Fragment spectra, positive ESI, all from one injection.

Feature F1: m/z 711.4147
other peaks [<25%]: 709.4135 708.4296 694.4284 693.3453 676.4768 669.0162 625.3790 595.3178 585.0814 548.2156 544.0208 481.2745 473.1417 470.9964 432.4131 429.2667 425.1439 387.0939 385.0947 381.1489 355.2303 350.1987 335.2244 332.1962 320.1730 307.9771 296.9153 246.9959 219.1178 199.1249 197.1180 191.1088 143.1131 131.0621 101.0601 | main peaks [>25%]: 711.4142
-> Best ion formula, uncertain: C32H64NaO15+. Another ion of the same compound would help confirm this. tR 4.4 min.

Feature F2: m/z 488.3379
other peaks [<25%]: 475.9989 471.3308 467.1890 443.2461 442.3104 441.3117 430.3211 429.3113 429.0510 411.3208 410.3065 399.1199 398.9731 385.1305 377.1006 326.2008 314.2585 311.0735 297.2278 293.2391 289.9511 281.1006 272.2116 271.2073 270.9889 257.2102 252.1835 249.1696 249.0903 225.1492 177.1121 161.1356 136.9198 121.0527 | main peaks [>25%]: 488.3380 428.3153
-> Best ion formula, uncertain: C29H46NO5+. Likely class: Steroids and steroid derivatives. tR 4.4 min.
Assigned peaks: m/z 488.3380 C29H46NO5+ precursor; m/z 428.3153 C27H42NO3+ (loss of C2H4O2); m/z 410.3065 C27H40NO2+ (loss of C2H6O3); m/z 272.2116 C19H28O+•; m/z 257.2102 C15H29O3+; m/z 249.1696 C12H25O5+; m/z 249.0903 C17H13O2+; m/z 225.1492 C13H21O3+; m/z 121.0527 C7H7NO+•

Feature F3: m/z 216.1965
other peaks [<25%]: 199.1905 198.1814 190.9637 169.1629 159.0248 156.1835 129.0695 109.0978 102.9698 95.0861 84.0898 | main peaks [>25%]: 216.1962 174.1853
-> Likely formula C12H25NO2 ([M+H]+, ion C12H26NO2+). tR 4.4 min.

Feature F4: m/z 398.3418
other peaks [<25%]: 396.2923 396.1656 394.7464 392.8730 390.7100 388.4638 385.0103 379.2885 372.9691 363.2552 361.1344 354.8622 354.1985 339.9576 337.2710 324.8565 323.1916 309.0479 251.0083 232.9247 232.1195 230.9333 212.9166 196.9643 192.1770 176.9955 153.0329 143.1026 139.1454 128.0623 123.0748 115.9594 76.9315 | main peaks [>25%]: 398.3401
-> Best ion formula, uncertain: C27H44NO+. tR 4.6 min.

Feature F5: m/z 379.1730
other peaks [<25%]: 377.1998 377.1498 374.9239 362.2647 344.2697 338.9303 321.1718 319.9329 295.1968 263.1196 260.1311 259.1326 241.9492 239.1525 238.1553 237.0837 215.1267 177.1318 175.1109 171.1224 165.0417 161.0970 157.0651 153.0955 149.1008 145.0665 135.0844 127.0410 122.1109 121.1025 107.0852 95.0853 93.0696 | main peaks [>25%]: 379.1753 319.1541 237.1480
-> Fragments with one fitting formula: 107.0852 C8H11+, 95.0853 C7H11+, 93.0696 C7H9+. Formula: undetermined. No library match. tR 4.6 min.

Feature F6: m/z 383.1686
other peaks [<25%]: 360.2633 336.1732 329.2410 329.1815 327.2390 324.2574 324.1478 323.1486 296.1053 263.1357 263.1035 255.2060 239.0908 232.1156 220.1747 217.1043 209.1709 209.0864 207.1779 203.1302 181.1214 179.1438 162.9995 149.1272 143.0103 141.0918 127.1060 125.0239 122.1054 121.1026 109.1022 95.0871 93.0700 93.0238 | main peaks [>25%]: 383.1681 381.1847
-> Best ion formula, uncertain: C17H28NaO8+. A better scan would help confirm this. tR 4.6 min.

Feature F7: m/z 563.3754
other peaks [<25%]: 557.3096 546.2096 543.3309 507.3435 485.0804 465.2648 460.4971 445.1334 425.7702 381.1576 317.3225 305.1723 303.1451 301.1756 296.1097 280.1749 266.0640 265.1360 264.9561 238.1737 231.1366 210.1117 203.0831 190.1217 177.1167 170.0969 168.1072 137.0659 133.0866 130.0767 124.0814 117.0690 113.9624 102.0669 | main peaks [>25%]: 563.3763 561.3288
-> Best ion formula, uncertain: C27H56NaO10+. Another ion of the same compound would help confirm this. tR 4.6 min.

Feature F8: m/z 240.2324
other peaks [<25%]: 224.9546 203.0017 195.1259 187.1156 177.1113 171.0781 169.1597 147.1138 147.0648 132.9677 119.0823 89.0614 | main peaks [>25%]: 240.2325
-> Best ion formula, uncertain: C15H30NO+. A better scan would help confirm this. tR 4.7 min.

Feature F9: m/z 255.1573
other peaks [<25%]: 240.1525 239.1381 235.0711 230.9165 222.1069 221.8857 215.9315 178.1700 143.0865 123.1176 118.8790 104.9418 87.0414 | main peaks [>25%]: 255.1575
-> Best ion formula, uncertain: C14H23O4+. A better scan would help confirm this. tR 4.7 min.

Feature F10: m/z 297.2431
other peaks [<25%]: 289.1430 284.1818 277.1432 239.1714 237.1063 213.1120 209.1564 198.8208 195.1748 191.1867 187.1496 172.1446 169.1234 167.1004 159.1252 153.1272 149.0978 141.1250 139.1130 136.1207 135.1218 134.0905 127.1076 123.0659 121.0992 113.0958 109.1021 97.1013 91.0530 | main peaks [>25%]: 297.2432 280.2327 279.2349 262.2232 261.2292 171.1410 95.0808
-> Best ion formula, uncertain: C18H33O3+. Much of the strong signal is not assigned to this ion. tR 4.7 min.

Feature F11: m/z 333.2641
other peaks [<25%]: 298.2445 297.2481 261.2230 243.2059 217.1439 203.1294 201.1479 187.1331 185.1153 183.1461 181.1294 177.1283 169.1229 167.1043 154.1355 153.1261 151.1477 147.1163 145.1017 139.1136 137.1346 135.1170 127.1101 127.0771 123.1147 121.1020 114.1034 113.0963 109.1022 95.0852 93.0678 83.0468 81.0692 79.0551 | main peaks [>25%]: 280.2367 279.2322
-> Likely formula C18H36O5 ([M+H]+, ion C18H37O5+). A better scan would help confirm this. tR 4.7 min.
Assigned peaks: m/z 279.2322 C18H31O2+ (loss of 3 H2O); m/z 217.1439 C11H21O4+; m/z 201.1479 C11H21O3+; m/z 187.1331 C10H19O3+; m/z 169.1229 C10H17O2+; m/z 135.1170 C10H15+; m/z 113.0963 C7H13O+; m/z 95.0852 C7H11+; m/z 81.0692 C6H9+; m/z 79.0551 C6H7+

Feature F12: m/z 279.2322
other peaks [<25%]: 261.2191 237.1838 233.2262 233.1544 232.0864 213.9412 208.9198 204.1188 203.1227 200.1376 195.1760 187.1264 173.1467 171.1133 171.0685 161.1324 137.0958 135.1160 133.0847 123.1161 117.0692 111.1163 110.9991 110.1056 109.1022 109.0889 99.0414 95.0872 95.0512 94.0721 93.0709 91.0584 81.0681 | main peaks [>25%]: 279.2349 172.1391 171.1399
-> Precursor loses C3H6 to 237.1838, CH2O2 to 233.2262. Fragments with one fitting formula: 161.1324 C12H17+, 135.1160 C10H15+, 123.1161 C9H15+, 111.1163 C8H15+. Formula: undetermined. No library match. tR 4.7 min.

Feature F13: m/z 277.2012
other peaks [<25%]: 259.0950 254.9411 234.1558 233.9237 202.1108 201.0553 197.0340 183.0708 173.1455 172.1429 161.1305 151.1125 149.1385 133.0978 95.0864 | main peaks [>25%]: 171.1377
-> Best ion formula, uncertain: C14H29O5+. A better scan would help confirm this. tR 4.8 min.
Assigned peaks: m/z 171.1377 C10H19O2+

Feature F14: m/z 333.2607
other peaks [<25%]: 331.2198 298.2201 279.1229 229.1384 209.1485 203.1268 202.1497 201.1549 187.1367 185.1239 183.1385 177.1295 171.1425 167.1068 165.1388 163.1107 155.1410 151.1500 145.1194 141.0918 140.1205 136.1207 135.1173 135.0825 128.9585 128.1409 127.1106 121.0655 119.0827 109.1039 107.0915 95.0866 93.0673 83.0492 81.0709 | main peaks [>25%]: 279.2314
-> Fragments with one fitting formula: 165.1388 C10H17N2+, 135.1173 C10H15+, 121.0655 C8H9O+, 83.0492 C5H7O+. Formula: undetermined. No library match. tR 4.8 min.

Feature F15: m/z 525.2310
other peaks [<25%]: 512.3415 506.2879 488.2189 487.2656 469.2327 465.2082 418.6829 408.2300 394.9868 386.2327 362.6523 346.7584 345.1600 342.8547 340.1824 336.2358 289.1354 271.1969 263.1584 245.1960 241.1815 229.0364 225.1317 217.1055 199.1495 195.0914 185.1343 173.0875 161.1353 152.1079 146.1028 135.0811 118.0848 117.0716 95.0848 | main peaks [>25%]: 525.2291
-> Best ion formula, uncertain: C24H38NaO11+. A better scan would help confirm this. tR 4.8 min.

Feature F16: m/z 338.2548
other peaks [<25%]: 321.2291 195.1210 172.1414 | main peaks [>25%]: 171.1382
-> Best ion formula, uncertain: C16H36NO6+. Another ion of the same compound would help confirm this. tR 4.8 min.
Assigned peaks: m/z 171.1382 C10H19O2+

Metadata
Species: Homo sapiens
Mass spectrometer: maXis
Study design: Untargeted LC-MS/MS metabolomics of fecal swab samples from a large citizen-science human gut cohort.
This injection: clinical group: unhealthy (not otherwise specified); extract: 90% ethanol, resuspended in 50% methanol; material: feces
Study: AmericanGut3K dataset
MassIVE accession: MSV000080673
